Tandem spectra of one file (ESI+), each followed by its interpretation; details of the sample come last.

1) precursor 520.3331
131.0703 5 C6H11O3+
133.0859 100 C6H13O3+
175.0965 2
177.1120 16 C8H17O4+
[M+NH4]+ of C22H46O12, probably undecaethylene glycol, OCCOCCOCCOCCOCCOCCOCCOCCOCCOCCOCCO. Likely class: Organooxygen compounds. Confidence 0.87. RT 3.9 min.
Structure candidates for C22H46O12 [M+NH4]+, most likely first: undecaethylene glycol, OCCOCCOCCOCCOCCOCCOCCOCCOCCOCCOCCO 87%; none of these 13%

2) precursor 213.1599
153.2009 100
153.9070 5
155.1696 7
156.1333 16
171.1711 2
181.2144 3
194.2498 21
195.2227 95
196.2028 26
Best ion formula, uncertain: C11H21N2O2+. A better scan would help confirm this. Some main peaks are unassigned, so the spectrum may be mixed. RT 3.9 min.

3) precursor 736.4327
95.0492 3
99.0443 24 C5H7O2+
111.0442 19 C6H7O2+
113.0598 4 C6H9O2+
117.0912 4 C6H13O2+
125.0598 8 C7H9O2+
129.0548 7 C6H9O3+
131.0704 11 C6H11O3+
133.0860 100 C6H13O3+
137.0598 5 C8H9O2+
151.0967 3
155.0704 27 C8H11O3+
173.0808 9 C8H13O4+
175.0966 6 C8H15O4+
177.1121 20 C8H17O4+
195.1223 3
199.0964 6 C10H15O4+
217.1071 4
243.1229 4 C12H19O5+
261.1335 3
287.1488 5 C14H23O6+
331.1762 4
Best ion formula, uncertain: C32H66NO17+. Confidence 0.57. RT 3.8 min.

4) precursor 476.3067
100.1121 9
131.0703 4 C6H11O3+
133.0860 100 C6H13O3+
177.1121 15 C8H17O4+
[M+NH4]+ of C20H42O11, probably decaethylene glycol, OCCOCCOCCOCCOCCOCCOCCOCCOCCOCCO. Likely class: Organooxygen compounds. Confidence 0.76. RT 3.9 min.
Structure candidates for C20H42O11 [M+NH4]+, most likely first: decaethylene glycol, OCCOCCOCCOCCOCCOCCOCCOCCOCCOCCO 76%; none of these 24%

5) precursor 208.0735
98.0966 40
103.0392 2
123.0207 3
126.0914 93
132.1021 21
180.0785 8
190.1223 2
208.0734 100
By mass alone: 98.0966 C6H12N+. Ranked ion formulas (unconfirmed): C7H15NO4P+ (score 0.25, explains 89%). RT 3.9 min.

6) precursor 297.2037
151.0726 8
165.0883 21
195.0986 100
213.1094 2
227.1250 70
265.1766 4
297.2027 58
Ranked ion formulas (unconfirmed): C15H30NaO4+ (score 0.09, explains 93%). RT 3.9 min.

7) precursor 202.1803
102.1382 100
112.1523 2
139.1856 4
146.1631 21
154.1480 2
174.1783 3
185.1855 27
Best ion formula, uncertain: C11H24NO2+. Some main peaks are unassigned, so the spectrum may be mixed. RT 3.8 min.

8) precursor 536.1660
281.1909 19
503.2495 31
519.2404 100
Reads as siloxane background ion. A better scan would help confirm this. Confidence 0.93. RT 3.7 min.

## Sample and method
Source: Homo sapiens
Mass spectrometer: LTQ Orbitrap Velos
Study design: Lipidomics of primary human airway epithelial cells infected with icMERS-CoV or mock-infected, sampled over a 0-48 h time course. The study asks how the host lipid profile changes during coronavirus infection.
Sample: material: primary human airway epithelial cells; time: 12 h; method: lipidomics LC-MS/MS positive mode, HSS T3 column, LTQ Orbitrap Velos; treatment: mock infection
Project: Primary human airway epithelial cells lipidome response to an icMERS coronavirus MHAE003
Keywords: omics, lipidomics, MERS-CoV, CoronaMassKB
